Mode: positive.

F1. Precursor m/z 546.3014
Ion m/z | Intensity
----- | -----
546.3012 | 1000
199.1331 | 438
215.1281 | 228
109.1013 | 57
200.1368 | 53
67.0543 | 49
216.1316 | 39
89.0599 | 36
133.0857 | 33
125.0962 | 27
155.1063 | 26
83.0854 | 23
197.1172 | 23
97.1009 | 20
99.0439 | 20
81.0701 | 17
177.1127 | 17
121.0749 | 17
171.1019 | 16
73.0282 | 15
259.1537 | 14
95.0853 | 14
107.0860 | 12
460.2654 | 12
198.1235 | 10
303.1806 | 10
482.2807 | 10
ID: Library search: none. Formula: undetermined. By mass alone: 125.0962 C8H13O+, 109.1013 C8H13+, 89.0599 C4H9O2+, 83.0854 C6H11+, 67.0543 C5H7+. RT 13.9 min.

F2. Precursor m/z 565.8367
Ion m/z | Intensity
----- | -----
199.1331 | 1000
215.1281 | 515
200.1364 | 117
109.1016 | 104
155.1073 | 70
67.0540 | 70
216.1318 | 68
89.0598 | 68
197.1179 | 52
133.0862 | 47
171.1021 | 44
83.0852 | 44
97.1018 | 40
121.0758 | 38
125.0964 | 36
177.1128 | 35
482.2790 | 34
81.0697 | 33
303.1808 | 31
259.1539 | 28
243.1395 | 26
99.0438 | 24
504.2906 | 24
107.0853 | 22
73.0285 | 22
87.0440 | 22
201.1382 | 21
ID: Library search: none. Formula: undetermined. By mass alone: 155.1073 C9H15O2+, 109.1016 C8H13+, 89.0598 C4H9O2+, 67.0540 C5H7+. RT 14.0 min.

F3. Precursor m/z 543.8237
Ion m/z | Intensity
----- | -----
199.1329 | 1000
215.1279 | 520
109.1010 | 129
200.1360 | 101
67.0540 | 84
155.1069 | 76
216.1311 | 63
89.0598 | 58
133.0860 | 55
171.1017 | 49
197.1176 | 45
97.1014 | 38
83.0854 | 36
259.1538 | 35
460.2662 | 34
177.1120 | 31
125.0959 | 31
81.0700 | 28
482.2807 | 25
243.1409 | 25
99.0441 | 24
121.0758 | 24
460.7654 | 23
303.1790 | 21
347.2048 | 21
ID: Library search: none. Formula: undetermined. By mass alone: 155.1069 C9H15O2+, 133.0860 C6H13O3+, 109.1010 C8H13+, 89.0598 C4H9O2+, 67.0540 C5H7+. RT 13.9 min.

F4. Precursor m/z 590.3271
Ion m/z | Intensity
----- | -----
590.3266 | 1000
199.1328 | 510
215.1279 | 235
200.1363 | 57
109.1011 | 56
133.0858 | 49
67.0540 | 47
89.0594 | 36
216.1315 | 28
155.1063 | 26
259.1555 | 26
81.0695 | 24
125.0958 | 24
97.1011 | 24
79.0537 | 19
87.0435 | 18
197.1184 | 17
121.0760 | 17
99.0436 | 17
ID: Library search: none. Formula: undetermined. By mass alone: 133.0858 C6H13O3+, 109.1011 C8H13+, 89.0594 C4H9O2+, 67.0540 C5H7+. RT 14.0 min.

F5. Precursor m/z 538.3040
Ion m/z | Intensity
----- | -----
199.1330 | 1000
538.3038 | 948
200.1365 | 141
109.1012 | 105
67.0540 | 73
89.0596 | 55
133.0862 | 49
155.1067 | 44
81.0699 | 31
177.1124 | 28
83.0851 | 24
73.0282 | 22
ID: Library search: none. Ranked ion formulas (unconfirmed): C32H41N3NaO3+ 0.10. By mass alone: 109.1012 C8H13+, 89.0596 C4H9O2+, 67.0540 C5H7+. RT 14.6 min.

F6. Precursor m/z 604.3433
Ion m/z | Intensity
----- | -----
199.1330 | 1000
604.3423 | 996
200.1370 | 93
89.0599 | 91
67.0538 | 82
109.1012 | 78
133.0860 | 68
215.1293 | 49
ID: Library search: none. Formula: undetermined. By mass alone: 133.0860 C6H13O3+, 109.1012 C8H13+, 89.0599 C4H9O2+, 67.0538 C5H7+. RT 14.6 min.

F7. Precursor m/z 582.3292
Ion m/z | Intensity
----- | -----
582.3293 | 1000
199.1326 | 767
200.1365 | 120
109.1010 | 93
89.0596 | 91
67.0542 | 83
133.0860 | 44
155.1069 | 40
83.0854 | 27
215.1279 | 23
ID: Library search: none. Formula: undetermined. By mass alone: 155.1069 C9H15O2+, 133.0860 C6H13O3+, 109.1010 C8H13+, 89.0596 C4H9O2+, 67.0542 C5H7+. RT 14.6 min.

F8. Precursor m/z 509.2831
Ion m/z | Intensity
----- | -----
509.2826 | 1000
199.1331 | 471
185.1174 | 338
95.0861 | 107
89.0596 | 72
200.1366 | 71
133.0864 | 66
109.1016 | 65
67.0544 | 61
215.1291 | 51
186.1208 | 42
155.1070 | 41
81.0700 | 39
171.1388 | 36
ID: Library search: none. Formula: undetermined. By mass alone: 171.1388 C10H19O2+, 155.1070 C9H15O2+, 133.0864 C6H13O3+, 109.1016 C8H13+, 95.0861 C7H11+, 89.0596 C4H9O2+, 81.0700 C6H9+, 67.0544 C5H7+. Possible markers: 89.0596 (polyethylene glycol unit). RT 14.1 min.

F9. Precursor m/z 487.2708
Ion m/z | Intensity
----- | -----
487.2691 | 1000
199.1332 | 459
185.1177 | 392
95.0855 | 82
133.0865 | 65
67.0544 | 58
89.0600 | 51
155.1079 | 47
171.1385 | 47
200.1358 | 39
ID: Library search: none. Ranked ion formulas (unconfirmed): C28H39O7+ 0.27. By mass alone: 171.1385 C10H19O2+, 133.0865 C6H13O3+, 95.0855 C7H11+, 89.0600 C4H9O2+, 67.0544 C5H7+. RT 14.1 min.

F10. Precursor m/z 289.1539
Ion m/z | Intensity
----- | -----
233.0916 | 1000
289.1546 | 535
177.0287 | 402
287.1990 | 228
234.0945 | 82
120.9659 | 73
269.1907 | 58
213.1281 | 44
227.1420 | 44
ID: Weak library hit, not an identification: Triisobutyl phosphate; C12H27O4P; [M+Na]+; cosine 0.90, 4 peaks. Formula: undetermined. Losses from the precursor: C4H8 to 233.0916. RT 15.1 min.

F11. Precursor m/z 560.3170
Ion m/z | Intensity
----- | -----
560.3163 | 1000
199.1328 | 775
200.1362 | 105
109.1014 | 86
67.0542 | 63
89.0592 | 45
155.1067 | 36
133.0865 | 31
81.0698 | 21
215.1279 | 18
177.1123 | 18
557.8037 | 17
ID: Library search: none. Formula: undetermined. By mass alone: 109.1014 C8H13+, 89.0592 C4H9O2+, 67.0542 C5H7+. RT 14.6 min.

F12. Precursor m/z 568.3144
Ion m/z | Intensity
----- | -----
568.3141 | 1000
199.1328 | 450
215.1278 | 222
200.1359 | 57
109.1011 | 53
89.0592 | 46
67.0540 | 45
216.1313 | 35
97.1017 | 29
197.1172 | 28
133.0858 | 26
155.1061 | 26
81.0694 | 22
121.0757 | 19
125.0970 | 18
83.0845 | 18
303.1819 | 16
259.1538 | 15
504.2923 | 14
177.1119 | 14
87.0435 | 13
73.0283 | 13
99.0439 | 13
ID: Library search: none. Formula: undetermined. By mass alone: 133.0858 C6H13O3+, 109.1011 C8H13+, 97.1017 C7H13+, 89.0592 C4H9O2+, 67.0540 C5H7+. RT 13.9 min.

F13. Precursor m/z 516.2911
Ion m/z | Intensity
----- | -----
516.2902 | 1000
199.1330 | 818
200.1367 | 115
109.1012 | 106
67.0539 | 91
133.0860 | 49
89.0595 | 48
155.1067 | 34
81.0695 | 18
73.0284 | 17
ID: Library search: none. Formula: undetermined. By mass alone: 133.0860 C6H13O3+, 109.1012 C8H13+, 89.0595 C4H9O2+, 67.0539 C5H7+. RT 14.6 min.

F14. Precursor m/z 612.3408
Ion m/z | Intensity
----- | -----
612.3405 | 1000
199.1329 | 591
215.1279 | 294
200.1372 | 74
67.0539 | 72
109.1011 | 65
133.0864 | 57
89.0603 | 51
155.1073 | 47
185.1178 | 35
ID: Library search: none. Ranked ion formulas (unconfirmed): C35H47N3NaO5+ 0.10. By mass alone: 155.1073 C9H15O2+, 133.0864 C6H13O3+, 109.1011 C8H13+, 89.0603 C4H9O2+, 67.0539 C5H7+. RT 14.0 min.

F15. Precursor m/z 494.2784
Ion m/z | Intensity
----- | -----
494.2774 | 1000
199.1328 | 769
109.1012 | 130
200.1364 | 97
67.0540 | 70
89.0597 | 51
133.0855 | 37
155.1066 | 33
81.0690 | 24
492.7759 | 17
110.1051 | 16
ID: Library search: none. Formula: undetermined. By mass alone: 109.1012 C8H13+, 89.0597 C4H9O2+, 67.0540 C5H7+. RT 14.6 min.

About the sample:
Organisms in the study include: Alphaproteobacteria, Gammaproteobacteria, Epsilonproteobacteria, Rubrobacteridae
Acquired on: maXis
Method: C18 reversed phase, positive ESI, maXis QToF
Extract: acetone extract of biomass
Material: bacterial cells
Project: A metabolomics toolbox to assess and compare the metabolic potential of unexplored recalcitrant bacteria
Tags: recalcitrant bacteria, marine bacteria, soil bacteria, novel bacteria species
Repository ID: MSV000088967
